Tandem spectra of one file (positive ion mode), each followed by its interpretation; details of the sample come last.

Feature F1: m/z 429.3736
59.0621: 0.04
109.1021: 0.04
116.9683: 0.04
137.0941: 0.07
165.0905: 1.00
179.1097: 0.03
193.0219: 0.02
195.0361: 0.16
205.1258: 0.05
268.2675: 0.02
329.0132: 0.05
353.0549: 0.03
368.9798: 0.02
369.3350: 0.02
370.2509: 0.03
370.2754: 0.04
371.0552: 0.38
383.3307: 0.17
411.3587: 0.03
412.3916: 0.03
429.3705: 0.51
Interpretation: The ion is C29H49O2+. This scan alone may not settle the call. It comes off at 316 s.
Assigned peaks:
- 165.0905 = C10H13O2+
- 383.3307 = C27H43O+ (C2H6O lost)
- 429.3705 = precursor

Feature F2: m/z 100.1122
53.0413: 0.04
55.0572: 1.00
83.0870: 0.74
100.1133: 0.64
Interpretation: The ion is C6H14N+. It comes off at 319 s.

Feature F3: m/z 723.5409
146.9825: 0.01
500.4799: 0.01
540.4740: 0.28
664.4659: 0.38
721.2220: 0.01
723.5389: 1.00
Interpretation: Tentatively the lipid SM 34:2;O2 (C39H77N2O6P, [M+Na]+). It comes off at 319 s.
Assigned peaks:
- 540.4740 = C34H63NNaO2+
- 664.4659 = C36H68NNaO6P+ (C3H9N lost)
- 723.5389 = precursor

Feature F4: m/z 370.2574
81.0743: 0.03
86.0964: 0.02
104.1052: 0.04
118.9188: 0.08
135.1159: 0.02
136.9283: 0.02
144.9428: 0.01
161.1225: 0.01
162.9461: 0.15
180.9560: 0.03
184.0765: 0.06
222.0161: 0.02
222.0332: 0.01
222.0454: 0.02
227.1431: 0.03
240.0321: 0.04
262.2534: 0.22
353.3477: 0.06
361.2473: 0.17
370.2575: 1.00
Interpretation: Best ion formula, uncertain: C20H36NO5+. This spectrum alone may not be enough to confirm it. It comes off at 321 s.

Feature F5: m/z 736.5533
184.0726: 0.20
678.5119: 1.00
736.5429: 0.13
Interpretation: Best ion formula, uncertain: C44H71N7NaO+. This scan alone may not settle the call. It comes off at 321 s.
Assigned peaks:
- 678.5119 = C42H65N5NaO+ (C2H6N2 lost)

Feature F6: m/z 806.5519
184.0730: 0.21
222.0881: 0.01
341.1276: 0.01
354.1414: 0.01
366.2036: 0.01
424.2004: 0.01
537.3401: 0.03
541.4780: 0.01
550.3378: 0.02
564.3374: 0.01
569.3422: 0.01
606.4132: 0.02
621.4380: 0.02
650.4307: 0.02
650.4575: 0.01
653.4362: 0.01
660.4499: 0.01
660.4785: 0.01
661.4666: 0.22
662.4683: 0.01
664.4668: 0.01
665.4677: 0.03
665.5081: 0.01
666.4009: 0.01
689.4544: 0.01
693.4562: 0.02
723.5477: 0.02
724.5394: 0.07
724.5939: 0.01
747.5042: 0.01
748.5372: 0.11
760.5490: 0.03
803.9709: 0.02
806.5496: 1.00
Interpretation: Best ion formula, uncertain: C42H81NO11P+. It comes off at 322 s.
Assigned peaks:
- 184.0730 = C5H15NO4P+
- 222.0881 = C8H17NO4P+
- 550.3378 = C23H53NO11P+
- 606.4132 = C31H61NO8P+
- 660.4499 = C31H67NO11P+
- 666.4009 = C32H61NO11P+
- 760.5490 = C41H79NO9P+ (CH2O2 lost)
- 806.5496 = precursor

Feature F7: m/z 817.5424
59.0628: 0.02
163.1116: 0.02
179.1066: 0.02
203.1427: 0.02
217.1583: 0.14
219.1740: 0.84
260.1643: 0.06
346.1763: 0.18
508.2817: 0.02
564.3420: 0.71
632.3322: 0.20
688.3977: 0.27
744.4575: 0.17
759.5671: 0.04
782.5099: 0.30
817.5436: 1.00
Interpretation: Likely formula C48H69N3O7 ([M+NH4]+, ion C48H73N4O7+). Class: Benzene and substituted derivatives. It comes off at 324 s.
Assigned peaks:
- 217.1583 = C15H21O+
- 219.1740 = C15H23O+
- 260.1643 = C16H22NO2+
- 346.1763 = C18H24N3O4+
- 564.3420 = C33H46N3O5+
- 632.3322 = C36H46N3O7+
- 688.3977 = C40H54N3O7+
- 744.4575 = C44H62N3O7+ (C4H11N lost)
- 782.5099 = C48H68N3O6+ (H2O + NH3 lost)
- 817.5436 = precursor
Ranked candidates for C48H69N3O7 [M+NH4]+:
- CC(C)(C)c1cc(Cn2c(=O)n(Cc3cc(C(C)(C)C)c(O)c(C(C)(C)C)c3)c(=O)n(C(O)c3cc(C(C)(C)C)c(O)c(C(C)(C)C)c3)c2=O)cc(C(C)(C)C)c1O (in silico), p=12%
- CC(C)(C)c1cc(Cn2c(=O)n(Cc3cc(C(C)(C)C)c(O)c(C(C)(C)C)c3)c(=O)n(Cc3cc(C(C)(C)C)c(O)c(C(C)(C)CO)c3)c2=O)cc(C(C)(C)C)c1O (in silico), p=4%
- something else, p=84%

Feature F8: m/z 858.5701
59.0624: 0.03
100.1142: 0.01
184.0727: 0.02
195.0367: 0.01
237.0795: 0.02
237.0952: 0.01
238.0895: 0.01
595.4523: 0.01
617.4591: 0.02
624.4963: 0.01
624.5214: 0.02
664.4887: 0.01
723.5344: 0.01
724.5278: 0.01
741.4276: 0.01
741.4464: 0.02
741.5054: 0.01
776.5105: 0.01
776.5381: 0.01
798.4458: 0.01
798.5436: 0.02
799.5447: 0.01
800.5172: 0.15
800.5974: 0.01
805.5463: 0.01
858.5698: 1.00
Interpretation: Best ion formula, uncertain: C50H76N5O7+. This ion alone may not settle the call. It comes off at 328 s.
Assigned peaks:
- 184.0727 = C7H10N3O3+
- 237.0795 = C15H11NO2+•
- 741.4464 = C45H61N2O7+
- 776.5105 = C48H66N5O4+ (C2H10O3 lost)
- 798.5436 = C49H72N3O6+ (CH4N2O lost)
- 800.5172 = C48H70N3O7+ (C2H6N2 lost)
- 805.5463 = C47H73N4O7+ (C3H3N lost)
- 858.5698 = precursor

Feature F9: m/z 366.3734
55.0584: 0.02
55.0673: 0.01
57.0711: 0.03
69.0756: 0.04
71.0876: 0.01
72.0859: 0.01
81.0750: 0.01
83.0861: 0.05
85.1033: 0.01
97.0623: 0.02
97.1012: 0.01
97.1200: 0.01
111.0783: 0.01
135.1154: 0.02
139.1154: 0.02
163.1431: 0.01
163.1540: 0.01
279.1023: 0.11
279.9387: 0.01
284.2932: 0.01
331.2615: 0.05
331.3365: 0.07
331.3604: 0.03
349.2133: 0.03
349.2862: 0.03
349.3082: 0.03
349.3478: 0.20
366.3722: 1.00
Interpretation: Best ion formula, uncertain: C24H48NO+. It comes off at 331 s.

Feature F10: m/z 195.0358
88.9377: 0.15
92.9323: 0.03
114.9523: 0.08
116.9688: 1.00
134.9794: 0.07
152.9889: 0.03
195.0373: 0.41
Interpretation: Likely inorganic or metal-containing ion. It comes off at 333 s.

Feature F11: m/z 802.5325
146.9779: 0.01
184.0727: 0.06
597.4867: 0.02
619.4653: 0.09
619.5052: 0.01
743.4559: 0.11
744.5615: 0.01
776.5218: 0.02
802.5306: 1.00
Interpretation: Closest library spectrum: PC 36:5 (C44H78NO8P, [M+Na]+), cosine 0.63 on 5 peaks; too weak to name it. It comes off at 336 s.

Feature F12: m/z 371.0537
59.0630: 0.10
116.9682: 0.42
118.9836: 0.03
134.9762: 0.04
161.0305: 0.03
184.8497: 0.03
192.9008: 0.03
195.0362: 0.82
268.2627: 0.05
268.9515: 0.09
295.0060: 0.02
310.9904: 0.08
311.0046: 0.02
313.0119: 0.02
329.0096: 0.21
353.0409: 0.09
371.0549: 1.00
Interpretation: Likely metal adduct ion. It comes off at 336 s.

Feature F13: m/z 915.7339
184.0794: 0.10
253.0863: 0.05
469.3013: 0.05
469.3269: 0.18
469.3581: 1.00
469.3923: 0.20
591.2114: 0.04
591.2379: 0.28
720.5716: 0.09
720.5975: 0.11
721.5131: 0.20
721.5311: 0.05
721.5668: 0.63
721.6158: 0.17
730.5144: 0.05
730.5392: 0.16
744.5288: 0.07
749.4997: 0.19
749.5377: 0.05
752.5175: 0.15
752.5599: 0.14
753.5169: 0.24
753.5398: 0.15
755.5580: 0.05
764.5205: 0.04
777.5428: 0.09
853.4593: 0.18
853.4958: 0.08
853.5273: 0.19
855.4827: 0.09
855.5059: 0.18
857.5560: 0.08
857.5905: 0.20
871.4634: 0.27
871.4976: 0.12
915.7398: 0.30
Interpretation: The ion is C58H100NaO6+. This ion alone may not settle the call. Some main peaks are unassigned, so the spectrum may be mixed. It comes off at 338 s.

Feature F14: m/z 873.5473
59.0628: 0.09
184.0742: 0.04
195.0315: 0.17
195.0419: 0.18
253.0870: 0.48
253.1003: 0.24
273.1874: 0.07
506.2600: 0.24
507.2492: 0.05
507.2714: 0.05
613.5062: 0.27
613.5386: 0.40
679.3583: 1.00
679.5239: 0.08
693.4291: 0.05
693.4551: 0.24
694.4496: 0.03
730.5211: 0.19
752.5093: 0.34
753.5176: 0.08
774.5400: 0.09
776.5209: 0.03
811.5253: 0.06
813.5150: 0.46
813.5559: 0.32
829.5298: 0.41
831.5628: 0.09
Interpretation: Best ion formula, uncertain: C46H82O13P+. This scan alone may not settle the call. It comes off at 340 s.

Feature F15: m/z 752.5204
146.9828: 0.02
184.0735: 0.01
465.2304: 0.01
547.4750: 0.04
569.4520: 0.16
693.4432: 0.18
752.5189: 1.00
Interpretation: The ion is C40H76NNaO8P+. Class: Glycerophospholipids. It comes off at 341 s.
Assigned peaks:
- 146.9828 = C2H5NaO4P+
- 547.4750 = C35H63O4+
- 752.5189 = precursor

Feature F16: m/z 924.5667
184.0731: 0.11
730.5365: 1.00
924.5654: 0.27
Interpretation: Best ion formula, uncertain: C51H84NNaO10P+. This ion alone may not settle the call. It comes off at 343 s.

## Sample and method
Organism or sample type: Homo sapiens
Sample: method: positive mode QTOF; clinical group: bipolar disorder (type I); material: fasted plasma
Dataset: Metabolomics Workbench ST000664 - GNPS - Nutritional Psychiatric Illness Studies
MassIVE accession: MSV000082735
